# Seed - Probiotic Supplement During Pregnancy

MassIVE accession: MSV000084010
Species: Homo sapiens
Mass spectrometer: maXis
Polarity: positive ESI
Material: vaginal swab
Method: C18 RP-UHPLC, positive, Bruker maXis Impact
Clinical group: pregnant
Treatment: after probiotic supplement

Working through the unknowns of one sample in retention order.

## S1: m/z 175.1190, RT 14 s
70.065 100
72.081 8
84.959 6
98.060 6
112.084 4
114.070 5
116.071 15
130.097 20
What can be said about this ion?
Neutral losses: CH3NO to 130.097. Likely Arginine, NC(N)=NCCCC(N)C(=O)O (C6H14N4O2, [M+H]+). Likely class: Carboxylic acids and derivatives. Confidence 0.84.
Candidates for C6H14N4O2 [M+H]+, with the chance of each: Arginine, NC(N)=NCCCC(N)C(=O)O 84%; none of these 16%

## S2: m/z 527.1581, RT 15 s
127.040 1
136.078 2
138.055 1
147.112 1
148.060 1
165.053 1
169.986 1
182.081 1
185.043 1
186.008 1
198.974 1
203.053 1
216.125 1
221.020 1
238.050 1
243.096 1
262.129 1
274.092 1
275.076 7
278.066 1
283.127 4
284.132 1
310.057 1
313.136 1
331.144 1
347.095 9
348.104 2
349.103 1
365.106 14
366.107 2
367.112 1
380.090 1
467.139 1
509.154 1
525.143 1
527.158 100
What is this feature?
Neutral losses: C6H10O5 to 365.106, C6H12O6 to 347.095. Likely formula C18H32O16 ([M+Na]+, ion C18H32NaO16+). Likely class: Organooxygen compounds. Confidence 0.89.

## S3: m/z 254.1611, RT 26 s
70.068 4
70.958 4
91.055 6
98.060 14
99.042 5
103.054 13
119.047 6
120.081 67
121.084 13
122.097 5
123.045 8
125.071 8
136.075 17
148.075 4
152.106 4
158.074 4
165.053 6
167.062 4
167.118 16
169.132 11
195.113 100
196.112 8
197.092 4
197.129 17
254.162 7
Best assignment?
[M+H]+ of C11H19N5O2; a weak lead is Verpacamide A, NC(N)=NCCCC1NC(=O)C2CCCN2C1=O or something close to it. Confidence 0.66.
Candidates for C11H19N5O2 [M+H]+, with the chance of each: Verpacamide A, NC(N)=NCCCC1NC(=O)C2CCCN2C1=O 66%; none of these 34%

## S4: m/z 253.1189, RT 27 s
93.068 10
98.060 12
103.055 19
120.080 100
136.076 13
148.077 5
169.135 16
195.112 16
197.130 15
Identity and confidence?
Fragments: 120.080 C8H10N+, 103.055 C8H7+. Likely H-Phe-Ser-OH, NC(Cc1ccccc1)C(=O)NC(CO)C(=O)O or a close isomer (C12H16N2O4, [M+H]+). Likely class: Carboxylic acids and derivatives. Confidence 0.73.
Candidates for C12H16N2O4 [M+H]+, with the chance of each: H-Phe-Ser-OH, NC(Cc1ccccc1)C(=O)NC(CO)C(=O)O 73%; none of these 27%

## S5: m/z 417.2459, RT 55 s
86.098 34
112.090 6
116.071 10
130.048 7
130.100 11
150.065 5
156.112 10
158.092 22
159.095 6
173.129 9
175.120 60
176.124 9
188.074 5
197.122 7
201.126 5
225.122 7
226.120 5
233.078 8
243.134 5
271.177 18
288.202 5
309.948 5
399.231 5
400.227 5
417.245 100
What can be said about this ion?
Main product ions: 175.120 C6H15N4O2+, 86.098 C5H12N+. Likely formula C17H32N6O6 ([M+H]+, ion C17H33N6O6+). Likely class: Polypeptides. Confidence 0.90.

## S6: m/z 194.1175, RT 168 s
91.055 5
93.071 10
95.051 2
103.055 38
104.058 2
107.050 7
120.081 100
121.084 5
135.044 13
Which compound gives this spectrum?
Neutral losses: C3H9N to 135.044, C3H9NO2 to 103.055. [M+H]+ of C11H15NO2; best candidate, uncertain: Ethyl L-phenylalanate, CCOC(=O)C(N)Cc1ccccc1. Likely class: Carboxylic acids and derivatives. Confidence 0.63.
Candidates for C11H15NO2 [M+H]+, with the chance of each: Ethyl L-phenylalanate, CCOC(=O)C(N)Cc1ccccc1 63%; none of these 37%

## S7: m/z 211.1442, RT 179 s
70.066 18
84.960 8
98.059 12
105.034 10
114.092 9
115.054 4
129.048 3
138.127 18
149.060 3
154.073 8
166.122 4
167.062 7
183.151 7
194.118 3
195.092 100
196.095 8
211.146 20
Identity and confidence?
Composition C11H19N2O2+; not identified further. Much of the strong signal is not assigned to this ion.

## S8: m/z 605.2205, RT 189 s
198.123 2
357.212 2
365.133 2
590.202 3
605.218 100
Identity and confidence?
Likely Lyoniresinol 9'-glucoside, COc1cc(C2c3c(cc(OC)c(O)c3OC)CC(CO)C2COC2OC(CO)C(O)C(O)C2O)cc(OC)c1O or a close isomer (C28H38O13, [M+Na]+). Likely class: Lignan glycosides. A better scan would help confirm this. Confidence 0.72.
Candidates for C28H38O13 [M+Na]+, with the chance of each: Lyoniresinol 9'-glucoside, COc1cc(C2c3c(cc(OC)c(O)c3OC)CC(CO)C2COC2OC(CO)C(O)C(O)C2O)cc(OC)c1O 72%; Lyoniresinol 9-glucoside, COc1cc(C2c3c(cc(OC)c(O)c3OC)CC(COC3OC(CO)C(O)C(O)C3O)C2CO)cc(OC)c1O 7%; none of these 21%

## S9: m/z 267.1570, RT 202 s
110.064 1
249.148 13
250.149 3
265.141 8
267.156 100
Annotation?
Neutral losses: H2O to 249.148. [M+Na]+ of C13H24O4; a weak lead is Brassylic acid, O=C(O)CCCCCCCCCCCC(=O)O or something close to it. Confidence 0.54.
Candidates for C13H24O4 [M+Na]+, with the chance of each: Brassylic acid, O=C(O)CCCCCCCCCCCC(=O)O 41%; 7-Megastigmene-3,5,6,9-tetraol, CC(O)C=CC1(O)C(C)(C)CC(O)CC1(C)O 3%; none of these 56%

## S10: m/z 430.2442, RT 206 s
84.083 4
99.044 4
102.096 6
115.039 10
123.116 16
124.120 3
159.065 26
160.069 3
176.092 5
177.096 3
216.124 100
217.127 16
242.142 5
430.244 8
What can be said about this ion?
Main product ions: 216.124 C10H18NO4+, 176.092 C7H14NO4+, 159.065 C7H11O4+, 123.116 C9H15+, 115.039 C5H7O3+, 84.083 C5H10N+. Likely COC(=O)CCC(=O)OCCN1C(C)(C)CC(OC(=O)CCC(=O)OC)CC1(C)C (C21H35NO8, [M+H]+). Likely class: Carboxylic acids and derivatives. Confidence 0.78.
Candidates for C21H35NO8 [M+H]+, with the chance of each: COC(=O)CCC(=O)OCCN1C(C)(C)CC(OC(=O)CCC(=O)OC)CC1(C)C 78%; none of these 22%

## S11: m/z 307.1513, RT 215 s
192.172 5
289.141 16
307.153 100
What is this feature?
Neutral losses: H2O to 289.141. Best ion formula, uncertain: C15H24NaO5+. A better scan would help confirm this. Confidence 0.76.

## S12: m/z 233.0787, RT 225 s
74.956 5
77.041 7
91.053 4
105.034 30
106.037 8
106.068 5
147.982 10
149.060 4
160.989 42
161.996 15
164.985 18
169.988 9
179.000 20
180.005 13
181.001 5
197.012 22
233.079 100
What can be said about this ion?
Composition C11H14NaO4+; not identified further. Much of the strong signal is not assigned to this ion.

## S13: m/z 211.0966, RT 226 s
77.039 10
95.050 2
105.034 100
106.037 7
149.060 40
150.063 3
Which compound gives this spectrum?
Peaks explained: 149.060 C9H9O2+, 105.034 C7H5O+, 77.039 C6H5+. Likely 2-(2-Hydroxyethoxy)ethyl benzoate, O=C(OCCOCCO)c1ccccc1 (C11H14O4, [M+H]+). Likely class: Benzene and substituted derivatives. Confidence 0.75.
Candidates for C11H14O4 [M+H]+, with the chance of each: 2-(2-Hydroxyethoxy)ethyl benzoate, O=C(OCCOCCO)c1ccccc1 75%; none of these 25%

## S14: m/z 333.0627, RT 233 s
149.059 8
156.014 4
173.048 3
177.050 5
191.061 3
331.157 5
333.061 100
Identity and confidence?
[M+Na]+ of C12H14N4O4S; best candidate, uncertain: Sulfadimethoxine, COc1cc(NS(=O)(=O)c2ccc(N)cc2)nc(OC)n1. Likely class: Benzene and substituted derivatives. This ion alone may not settle the call. Confidence 0.54.

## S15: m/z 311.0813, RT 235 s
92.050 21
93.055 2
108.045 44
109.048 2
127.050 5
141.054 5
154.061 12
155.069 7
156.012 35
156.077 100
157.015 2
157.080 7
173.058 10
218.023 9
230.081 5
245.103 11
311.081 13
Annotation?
Fragments: 245.103 C12H13N4O2+, 156.077 C6H10N3O2+, 156.012 C6H6NO2S+, 154.061 C6H8N3O2+, 108.045 C6H6NO+, 92.050 C6H6N+. Likely Sulfadimethoxine, COc1cc(NS(=O)(=O)c2ccc(N)cc2)nc(OC)n1 (C12H14N4O4S, [M+H]+). Likely class: Benzene and substituted derivatives. Confidence 0.79.
Candidates for C12H14N4O4S [M+H]+, with the chance of each: Sulfadimethoxine, COc1cc(NS(=O)(=O)c2ccc(N)cc2)nc(OC)n1 79%; sulphamoprine, COc1cc(OC)nc(NS(=O)(=O)c2ccc(N)cc2)n1 9%; Sulfadoxine, COc1ncnc(NS(=O)(=O)c2ccc(N)cc2)c1OC 5%; none of these 7%

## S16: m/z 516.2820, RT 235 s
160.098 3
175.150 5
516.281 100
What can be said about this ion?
Best ion formula, uncertain: C25H42NO10+. This ion alone may not settle the call. Confidence 0.65.
